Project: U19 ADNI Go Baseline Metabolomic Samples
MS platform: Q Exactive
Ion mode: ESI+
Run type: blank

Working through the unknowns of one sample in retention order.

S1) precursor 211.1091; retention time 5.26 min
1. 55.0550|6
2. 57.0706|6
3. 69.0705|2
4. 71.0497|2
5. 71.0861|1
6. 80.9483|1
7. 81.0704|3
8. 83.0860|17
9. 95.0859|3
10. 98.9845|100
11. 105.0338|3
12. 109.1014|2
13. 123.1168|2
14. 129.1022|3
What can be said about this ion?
Best ion formula, uncertain: C8H20O4P+. (p = 0.55).
Chance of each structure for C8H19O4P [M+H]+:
Octyl dihydrogen phosphate, CCCCCCCCOP(=O)(O)O, p=0.21
other, p=0.79
Peaks:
55.0550 C4H7+
57.0706 C4H9+
83.0860 C6H11+
98.9845 H4O4P+

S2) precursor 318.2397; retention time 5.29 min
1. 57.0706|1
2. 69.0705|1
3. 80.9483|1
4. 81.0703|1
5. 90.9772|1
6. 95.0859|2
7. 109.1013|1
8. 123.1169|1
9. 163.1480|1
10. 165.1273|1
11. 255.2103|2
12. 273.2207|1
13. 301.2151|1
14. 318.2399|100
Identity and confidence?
Composition C18H33NNaO2+; not identified further. This ion alone may not settle the call. (p = 0.96).
Peaks:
57.0706 C4H9+
69.0705 C5H9+
81.0703 C6H9+
95.0859 C7H11+
109.1013 C8H13+
123.1169 C9H15+
163.1480 C12H19+
165.1273 C11H17O+
301.2151 C18H30NaO2+ (loss of NH3)
318.2399 C18H33NNaO2+ (precursor)

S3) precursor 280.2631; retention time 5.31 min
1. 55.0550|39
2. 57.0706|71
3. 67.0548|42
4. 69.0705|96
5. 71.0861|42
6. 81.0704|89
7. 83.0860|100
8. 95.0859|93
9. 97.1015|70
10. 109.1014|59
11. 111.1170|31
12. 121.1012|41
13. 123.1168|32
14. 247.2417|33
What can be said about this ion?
Composition C18H34NO+; not identified further. (p = 1.00).
Peaks:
55.0550 C4H7+
57.0706 C4H9+
67.0548 C5H7+
69.0705 C5H9+
71.0861 C5H11+
81.0704 C6H9+
83.0860 C6H11+
95.0859 C7H11+
97.1015 C7H13+
109.1014 C8H13+
111.1170 C8H15+
121.1012 C9H13+
123.1168 C9H15+

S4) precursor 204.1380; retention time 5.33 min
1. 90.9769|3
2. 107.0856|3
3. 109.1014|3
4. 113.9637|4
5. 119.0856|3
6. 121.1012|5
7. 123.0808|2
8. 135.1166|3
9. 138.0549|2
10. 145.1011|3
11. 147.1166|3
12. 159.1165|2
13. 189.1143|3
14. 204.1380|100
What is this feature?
Best ion formula, uncertain: C13H18NO+. (p = 0.85).
Peaks:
107.0856 C8H11+ (loss of C5H7NO)
109.1014 C8H13+ (loss of C5H5NO)
119.0856 C9H11+ (loss of C4H7NO)
121.1012 C9H13+ (loss of C4H5NO)
123.0808 C8H11O+ (loss of C5H7N)
135.1166 C10H15+ (loss of C3H3NO)
145.1011 C11H13+ (loss of C2H5NO)
147.1166 C11H15+ (loss of C2H3NO)
159.1165 C12H15+ (loss of CH3NO)
189.1143 C12H15NO+•
204.1380 C13H18NO+ (precursor)

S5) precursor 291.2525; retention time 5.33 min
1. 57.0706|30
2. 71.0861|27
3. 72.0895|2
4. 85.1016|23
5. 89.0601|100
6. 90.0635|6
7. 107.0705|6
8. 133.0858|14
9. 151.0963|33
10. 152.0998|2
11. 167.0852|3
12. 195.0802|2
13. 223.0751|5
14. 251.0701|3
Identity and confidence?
[M+H]+ of C16H34O4; a weak lead is 2-[2-(2-decoxyethoxy)ethoxy]ethanol, CCCCCCCCCCOCCOCCOCCO or something close to it. Likely class: Organooxygen compounds. (p = 0.54).
Chance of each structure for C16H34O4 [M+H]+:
2-[2-(2-decoxyethoxy)ethoxy]ethanol, CCCCCCCCCCOCCOCCOCCO, p=0.54
2-[2-(2-decan-2-yloxyethoxy)ethoxy]ethanol, CCCCCCCCC(C)OCCOCCOCCO, p=0.04
other, p=0.42
Peaks:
57.0706 C4H9+
71.0861 C5H11+
85.1016 C6H13+
107.0705 C4H11O3+
151.0963 C6H15O4+

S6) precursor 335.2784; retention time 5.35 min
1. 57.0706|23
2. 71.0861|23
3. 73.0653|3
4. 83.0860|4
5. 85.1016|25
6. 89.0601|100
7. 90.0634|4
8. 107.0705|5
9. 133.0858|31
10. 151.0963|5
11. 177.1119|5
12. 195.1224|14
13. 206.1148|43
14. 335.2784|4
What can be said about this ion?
[M+H]+ of C18H38O5; a weak lead is 2-[2-[2-(2-decoxyethoxy)ethoxy]ethoxy]ethanol, CCCCCCCCCCOCCOCCOCCOCCO or something close to it. Likely class: Organooxygen compounds. (p = 0.68).
Chance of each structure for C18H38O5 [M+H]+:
2-[2-[2-(2-decoxyethoxy)ethoxy]ethoxy]ethanol, CCCCCCCCCCOCCOCCOCCOCCO, p=0.68
other, p=0.32
Peaks:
57.0706 C4H9+
71.0861 C5H11+
85.1016 C6H13+
107.0705 C4H11O3+
151.0963 C6H15O4+
195.1224 C8H19O5+
335.2784 C18H39O5+ (precursor)

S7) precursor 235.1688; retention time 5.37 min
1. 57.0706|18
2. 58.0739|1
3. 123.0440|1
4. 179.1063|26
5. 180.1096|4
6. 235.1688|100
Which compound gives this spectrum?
Likely 3,5-Ditert-butyl-4-hydroxybenzaldehyde, CC(C)(C)c1cc(C=O)cc(C(C)(C)C)c1O (C15H22O2, [M+H]+). (p = 0.88).
Chance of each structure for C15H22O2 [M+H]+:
3,5-Ditert-butyl-4-hydroxybenzaldehyde, CC(C)(C)c1cc(C=O)cc(C(C)(C)C)c1O, p=0.88
3,5-Di-tert-butylsalicylaldehyde, CC(C)(C)c1cc(C=O)c(O)c(C(C)(C)C)c1, p=0.06
other, p=0.06
Peaks:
57.0706 C4H9+ (*C(C)(C)C)
123.0440 C7H7O2+
179.1063 C11H15O2+ (*c1cc(C=O)cc(C(C)(C)C)c1O)
235.1688 C15H23O2+ (precursor)

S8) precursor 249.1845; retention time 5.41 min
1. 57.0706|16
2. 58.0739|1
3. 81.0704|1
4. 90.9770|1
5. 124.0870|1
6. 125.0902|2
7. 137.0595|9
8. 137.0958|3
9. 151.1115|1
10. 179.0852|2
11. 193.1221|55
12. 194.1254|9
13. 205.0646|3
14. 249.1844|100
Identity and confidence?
Likely 3',5'-Bis(tert-butyl)-4'-hydroxyacetophenone, CC(=O)c1cc(C(C)(C)C)c(O)c(C(C)(C)C)c1 (C16H24O2, [M+H]+). (p = 0.74).
Chance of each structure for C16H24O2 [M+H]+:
3',5'-Bis(tert-butyl)-4'-hydroxyacetophenone, CC(=O)c1cc(C(C)(C)C)c(O)c(C(C)(C)C)c1, p=0.74
1-(3,5-ditert-butyl-2-hydroxyphenyl)ethanone, CC(=O)c1cc(C(C)(C)C)cc(C(C)(C)C)c1O, p=0.03
7-tert-butyl-2,2,8-trimethyl-3,4-dihydrochromen-6-ol, Cc1c2c(cc(O)c1C(C)(C)C)CCC(C)(C)O2, p=0.03
other, p=0.20
Peaks:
57.0706 C4H9+ (*C(C)(C)C)
137.0595 C8H9O2+
137.0958 C9H13O+
193.1221 C12H17O2+ (*c1cc(C(C)=O)cc(C(C)(C)C)c1O)
249.1844 C16H25O2+ (precursor)

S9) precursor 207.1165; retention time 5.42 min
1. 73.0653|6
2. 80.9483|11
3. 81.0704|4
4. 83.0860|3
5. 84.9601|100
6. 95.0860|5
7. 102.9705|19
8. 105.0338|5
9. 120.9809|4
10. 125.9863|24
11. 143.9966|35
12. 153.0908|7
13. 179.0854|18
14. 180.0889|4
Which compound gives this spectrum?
Composition C16H15+; not identified further. A better scan would help confirm this. Much of the strong signal is not assigned to this ion.

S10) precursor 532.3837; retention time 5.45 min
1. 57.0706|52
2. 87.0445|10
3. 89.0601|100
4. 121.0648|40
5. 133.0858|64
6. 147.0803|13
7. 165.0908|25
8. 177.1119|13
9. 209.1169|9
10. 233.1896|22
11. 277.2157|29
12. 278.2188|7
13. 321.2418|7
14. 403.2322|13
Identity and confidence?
Likely CC(C)(C)CC(C)(C)c1ccc(OCCOCCOCCOCCOCCOCCOCCO)cc1 (C28H50O8, [M+NH4]+). (p = 0.77).
Chance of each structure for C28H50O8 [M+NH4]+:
CC(C)(C)CC(C)(C)c1ccc(OCCOCCOCCOCCOCCOCCOCCO)cc1, p=0.77
other, p=0.23
Peaks:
57.0706 C4H9+ (*C(C)(C)C)
87.0445 C4H7O2+
121.0648 C8H9O+
147.0803 C10H11O+
165.0908 C10H13O2+
209.1169 C12H17O3+
233.1896 C16H25O+ (*CCOc1ccc(C(C)(C)CC(C)(C)C)cc1)
277.2157 C18H29O2+ (*CCOCCOc1ccc(C(C)(C)CC(C)(C)C)cc1)
403.2322 C20H35O8+ (*c1ccc(OCCOCCOCCOCCOCCOCCOCCO)cc1)

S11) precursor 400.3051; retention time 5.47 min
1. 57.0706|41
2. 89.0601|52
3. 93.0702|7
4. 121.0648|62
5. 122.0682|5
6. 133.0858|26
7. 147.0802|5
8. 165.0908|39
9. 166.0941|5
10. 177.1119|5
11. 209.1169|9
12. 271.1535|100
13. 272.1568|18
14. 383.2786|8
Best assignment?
Likely Triton X-45(n=4), CC(C)(C)CC(C)(C)c1ccc(OCCOCCOCCOCCO)cc1 (C22H38O5, [M+NH4]+). (p = 0.79).
Chance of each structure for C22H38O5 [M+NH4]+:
Triton X-45(n=4), CC(C)(C)CC(C)(C)c1ccc(OCCOCCOCCOCCO)cc1, p=0.79
other, p=0.21
Peaks:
57.0706 C4H9+ (*C(C)(C)C)
93.0702 C7H9+
121.0648 C8H9O+
147.0802 C10H11O+
165.0908 C10H13O2+
209.1169 C12H17O3+
271.1535 C14H23O5+ (*c1ccc(OCCOCCOCCOCCO)cc1)
383.2786 C22H39O5+ (loss of NH3)

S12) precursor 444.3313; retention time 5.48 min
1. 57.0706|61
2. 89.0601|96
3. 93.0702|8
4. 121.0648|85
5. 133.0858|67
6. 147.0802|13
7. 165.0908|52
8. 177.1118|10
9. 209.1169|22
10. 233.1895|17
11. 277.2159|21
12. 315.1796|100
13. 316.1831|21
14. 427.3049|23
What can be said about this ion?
Composition C24H46NO6+; not identified further. Likely class: Benzene and substituted derivatives. (p = 1.00).
Peaks:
57.0706 C4H9+
93.0702 C7H9+
121.0648 C8H9O+
147.0802 C10H11O+
165.0908 C10H13O2+
209.1169 C12H17O3+
233.1895 C16H25O+
427.3049 C24H43O6+ (loss of NH3)

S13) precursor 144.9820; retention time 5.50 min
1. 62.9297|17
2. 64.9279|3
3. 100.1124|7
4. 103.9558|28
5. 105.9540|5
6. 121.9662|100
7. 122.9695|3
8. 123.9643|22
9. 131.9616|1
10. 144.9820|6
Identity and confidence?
Likely inorganic or metal-containing ion. (p = 0.80)

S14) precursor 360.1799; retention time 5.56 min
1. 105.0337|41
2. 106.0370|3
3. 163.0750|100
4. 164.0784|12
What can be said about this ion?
[M+NH4]+ of C20H22O5; best candidate, uncertain: Di(propylene glycol) dibenzoate, CC(COCC(C)OC(=O)c1ccccc1)OC(=O)c1ccccc1. (p = 0.63).
Chance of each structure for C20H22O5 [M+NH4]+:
Di(propylene glycol) dibenzoate, CC(COCC(C)OC(=O)c1ccccc1)OC(=O)c1ccccc1, p=0.63
2-(2-benzoyloxypropoxy)propyl benzoate, CC(COC(=O)c1ccccc1)OCC(C)OC(=O)c1ccccc1, p=0.14
2-(1-benzoyloxypropan-2-yloxy)propyl benzoate, CC(COC(=O)c1ccccc1)OC(C)COC(=O)c1ccccc1, p=0.06
3-(3-benzoyloxypropoxy)propyl benzoate, O=C(OCCCOCCCOC(=O)c1ccccc1)c1ccccc1, p=0.04
other, p=0.13
Peaks:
105.0337 C7H5O+
163.0750 C10H11O2+

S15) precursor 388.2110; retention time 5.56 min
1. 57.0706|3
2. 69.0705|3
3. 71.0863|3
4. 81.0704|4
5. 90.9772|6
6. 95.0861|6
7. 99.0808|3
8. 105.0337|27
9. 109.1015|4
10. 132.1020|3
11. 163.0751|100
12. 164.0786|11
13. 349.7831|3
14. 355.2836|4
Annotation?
Best ion formula, uncertain: C22H30NO5+. (p = 0.90).
Peaks:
95.0861 C7H11+
105.0337 C7H5O+
109.1015 C8H13+
163.0751 C10H11O2+

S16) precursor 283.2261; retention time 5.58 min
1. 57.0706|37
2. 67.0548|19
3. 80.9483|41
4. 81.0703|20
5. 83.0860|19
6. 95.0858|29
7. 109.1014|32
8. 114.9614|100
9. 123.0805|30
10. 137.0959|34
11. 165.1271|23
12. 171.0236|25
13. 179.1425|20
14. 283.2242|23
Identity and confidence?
Composition C17H31O3+; not identified further. This ion alone may not settle the call. (p = 0.96).
Peaks:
57.0706 C4H9+
67.0548 C5H7+
81.0703 C6H9+
83.0860 C6H11+
95.0858 C7H11+
109.1014 C8H13+
123.0805 C8H11O+
137.0959 C9H13O+
165.1271 C11H17O+
179.1425 C12H19O+
283.2242 C17H31O3+ (precursor)

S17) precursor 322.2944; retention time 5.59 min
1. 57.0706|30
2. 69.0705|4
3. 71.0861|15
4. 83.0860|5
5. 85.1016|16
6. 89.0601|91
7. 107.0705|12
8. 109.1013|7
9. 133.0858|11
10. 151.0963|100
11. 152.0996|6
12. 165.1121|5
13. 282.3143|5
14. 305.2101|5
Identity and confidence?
[M+NH4]+ of C17H36O4; probably 2-[2-(2-undecoxyethoxy)ethoxy]ethanol, CCCCCCCCCCCOCCOCCOCCO or a near isomer. Likely class: Organooxygen compounds. (p = 0.70).
Chance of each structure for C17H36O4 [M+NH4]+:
2-[2-(2-undecoxyethoxy)ethoxy]ethanol, CCCCCCCCCCCOCCOCCOCCO, p=0.70
other, p=0.30
Peaks:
57.0706 C4H9+
69.0705 C5H9+
71.0861 C5H11+
83.0860 C6H11+
85.1016 C6H13+
107.0705 C4H11O3+
109.1013 C8H13+
151.0963 C6H15O4+
165.1121 C7H17O4+

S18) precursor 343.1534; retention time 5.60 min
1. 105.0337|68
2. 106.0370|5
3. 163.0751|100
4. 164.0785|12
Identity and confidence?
[M+H]+ of C20H22O5; best candidate, uncertain: Di(propylene glycol) dibenzoate, CC(COCC(C)OC(=O)c1ccccc1)OC(=O)c1ccccc1. Likely class: Benzene and substituted derivatives. (p = 0.61).
Chance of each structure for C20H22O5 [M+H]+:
Di(propylene glycol) dibenzoate, CC(COCC(C)OC(=O)c1ccccc1)OC(=O)c1ccccc1, p=0.61
2-(2-benzoyloxypropoxy)propyl benzoate, CC(COC(=O)c1ccccc1)OCC(C)OC(=O)c1ccccc1, p=0.11
3-(3-benzoyloxypropoxy)propyl benzoate, O=C(OCCCOCCCOC(=O)c1ccccc1)c1ccccc1, p=0.10
2-(1-benzoyloxypropan-2-yloxy)propyl benzoate, CC(COC(=O)c1ccccc1)OC(C)COC(=O)c1ccccc1, p=0.09
other, p=0.09
Peaks:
105.0337 C7H5O+
163.0751 C10H11O2+

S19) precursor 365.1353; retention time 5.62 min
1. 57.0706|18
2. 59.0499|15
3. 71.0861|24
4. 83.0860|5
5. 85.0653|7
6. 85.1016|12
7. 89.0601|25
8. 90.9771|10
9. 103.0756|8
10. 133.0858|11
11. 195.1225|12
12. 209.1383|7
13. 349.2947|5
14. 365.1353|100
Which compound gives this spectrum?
Best ion formula, uncertain: C20H22NaO5+. This ion alone may not settle the call. (p = 0.52).
Peaks:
57.0706 C4H9+
59.0499 C3H7O+
71.0861 C5H11+
83.0860 C6H11+
85.0653 C5H9O+
85.1016 C6H13+
103.0756 C5H11O2+
365.1353 C20H22NaO5+ (precursor)

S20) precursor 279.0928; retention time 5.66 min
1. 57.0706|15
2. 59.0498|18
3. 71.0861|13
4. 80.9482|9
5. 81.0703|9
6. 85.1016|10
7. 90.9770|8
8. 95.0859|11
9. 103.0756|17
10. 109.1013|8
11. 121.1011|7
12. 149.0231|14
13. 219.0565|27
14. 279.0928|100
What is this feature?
Best ion formula, uncertain: C18H16OP+. A better scan would help confirm this.

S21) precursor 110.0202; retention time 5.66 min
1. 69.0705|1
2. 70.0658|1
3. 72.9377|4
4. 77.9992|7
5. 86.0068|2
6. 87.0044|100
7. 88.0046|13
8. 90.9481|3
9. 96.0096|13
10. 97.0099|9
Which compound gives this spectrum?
Probably not a sample metabolite as such: magnesium adduct ion, MgC2H4N3O+. A better scan would help confirm this. (p = 0.89)

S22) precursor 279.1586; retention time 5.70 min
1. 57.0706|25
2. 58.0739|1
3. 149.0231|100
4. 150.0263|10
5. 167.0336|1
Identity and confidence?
[M+H]+ of C16H22O4; a weak lead is Dibutyl phthalate, CCCCOC(=O)c1ccccc1C(=O)OCCCC or something close to it. (p = 0.55).
Chance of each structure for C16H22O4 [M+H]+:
Dibutyl phthalate, CCCCOC(=O)c1ccccc1C(=O)OCCCC, p=0.55
Diisobutyl phthalate, CC(C)COC(=O)c1ccccc1C(=O)OCC(C)C, p=0.11
other, p=0.34
Peaks:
57.0706 C4H9+
149.0231 C8H5O3+

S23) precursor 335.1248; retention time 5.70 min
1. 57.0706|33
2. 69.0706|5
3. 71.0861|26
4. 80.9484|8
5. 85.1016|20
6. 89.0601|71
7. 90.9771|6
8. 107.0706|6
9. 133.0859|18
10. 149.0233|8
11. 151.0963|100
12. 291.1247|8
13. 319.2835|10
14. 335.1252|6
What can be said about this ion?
Composition C19H20NaO4+; not identified further. This ion alone may not settle the call. (p = 0.96).
Peaks:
57.0706 C4H9+
69.0706 C5H9+
71.0861 C5H11+
85.1016 C6H13+
107.0706 C4H11O3+
149.0233 C8H5O3+
335.1252 C19H20NaO4+ (precursor)

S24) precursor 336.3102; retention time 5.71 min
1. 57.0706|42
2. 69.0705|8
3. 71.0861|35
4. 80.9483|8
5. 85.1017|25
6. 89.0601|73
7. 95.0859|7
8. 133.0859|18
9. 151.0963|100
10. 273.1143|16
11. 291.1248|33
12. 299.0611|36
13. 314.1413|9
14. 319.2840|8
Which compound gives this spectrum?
[M+NH4]+ of C18H38O4; probably Triethylene Glycol Monododecyl Ether, CCCCCCCCCCCCOCCOCCOCCO or a near isomer. (p = 0.75).
Chance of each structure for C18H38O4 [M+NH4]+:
Triethylene Glycol Monododecyl Ether, CCCCCCCCCCCCOCCOCCOCCO, p=0.75
2-[2-[2-(10-methylundecoxy)ethoxy]ethoxy]ethanol, CC(C)CCCCCCCCCOCCOCCOCCO, p=0.03
other, p=0.22
Peaks:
57.0706 C4H9+
69.0705 C5H9+
71.0861 C5H11+
85.1017 C6H13+
95.0859 C7H11+
151.0963 C6H15O4+
319.2840 C18H39O4+ (loss of NH3)

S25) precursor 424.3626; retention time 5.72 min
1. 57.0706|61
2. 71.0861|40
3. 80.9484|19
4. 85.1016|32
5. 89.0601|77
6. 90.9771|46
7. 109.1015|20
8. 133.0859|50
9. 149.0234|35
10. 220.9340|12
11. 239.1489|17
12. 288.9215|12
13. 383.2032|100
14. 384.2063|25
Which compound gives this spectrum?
Best ion formula, uncertain: C22H50NO6+. (p = 0.58).
Peaks:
57.0706 C4H9+
71.0861 C5H11+
85.1016 C6H13+
109.1015 C8H13+
239.1489 C10H23O6+

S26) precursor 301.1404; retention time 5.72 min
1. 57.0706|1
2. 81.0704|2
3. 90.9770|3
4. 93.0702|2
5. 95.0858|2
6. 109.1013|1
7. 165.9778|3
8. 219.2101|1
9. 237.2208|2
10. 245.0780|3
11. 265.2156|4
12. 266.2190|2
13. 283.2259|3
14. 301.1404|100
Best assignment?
Best ion formula, uncertain: C16H22NaO4+. (p = 0.76).
Peaks:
57.0706 C4H9+
81.0704 C6H9+
93.0702 C7H9+
95.0858 C7H11+
109.1013 C8H13+
245.0780 C12H14NaO4+ (loss of C4H8)
301.1404 C16H22NaO4+ (precursor)

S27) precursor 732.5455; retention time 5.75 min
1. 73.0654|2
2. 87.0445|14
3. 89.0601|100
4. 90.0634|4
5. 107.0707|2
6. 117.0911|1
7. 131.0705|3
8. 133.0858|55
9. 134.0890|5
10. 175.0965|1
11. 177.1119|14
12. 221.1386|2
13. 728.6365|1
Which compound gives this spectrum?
[M+NH4]+ of C36H74O13; a weak lead is CCCCCCCCCCCCOCCOCCOCCOCCOCCOCCOCCOCCOCCOCCOCCOCCO or something close to it. (p = 0.53).
Chance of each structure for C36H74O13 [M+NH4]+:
CCCCCCCCCCCCOCCOCCOCCOCCOCCOCCOCCOCCOCCOCCOCCOCCO, p=0.53
other, p=0.47
Peaks:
87.0445 C4H7O2+
89.0601 C4H9O2+
133.0858 C6H13O3+
177.1119 C8H17O4+

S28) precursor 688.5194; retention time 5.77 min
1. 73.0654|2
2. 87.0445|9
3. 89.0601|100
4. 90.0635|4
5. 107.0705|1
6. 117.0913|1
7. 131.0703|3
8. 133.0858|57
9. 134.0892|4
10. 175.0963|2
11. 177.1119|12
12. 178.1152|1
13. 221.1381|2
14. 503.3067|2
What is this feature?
C34H74NO12+; most likely C34H70O12 as [M+NH4]+. No structure assigned. (p = 0.88).
Chance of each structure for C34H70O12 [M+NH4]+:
CCCCCCCCCCCCOCCOCCOCCOCCOCCOCCOCCOCCOCCOCCOCCO, p=0.36
CCCCCCCCCCC(C)OCCOCCOCCOCCOCCOCCOCCOCCOCCOCCOCCO (in silico), p=0.04
other, p=0.60
Peaks:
87.0445 C4H7O2+
89.0601 C4H9O2+
133.0858 C6H13O3+
177.1119 C8H17O4+

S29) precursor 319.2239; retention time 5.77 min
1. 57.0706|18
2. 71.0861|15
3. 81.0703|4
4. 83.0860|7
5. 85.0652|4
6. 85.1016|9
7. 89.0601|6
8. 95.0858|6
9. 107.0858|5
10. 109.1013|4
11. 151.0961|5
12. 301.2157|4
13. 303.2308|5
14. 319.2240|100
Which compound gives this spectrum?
Best ion formula, uncertain: C18H32NaO3+. (p = 0.58).
Peaks:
57.0706 C4H9+
71.0861 C5H11+
81.0703 C6H9+
83.0860 C6H11+
85.0652 C5H9O+
85.1016 C6H13+
95.0858 C7H11+
107.0858 C8H11+
109.1013 C8H13+
319.2240 C18H32NaO3+ (precursor)
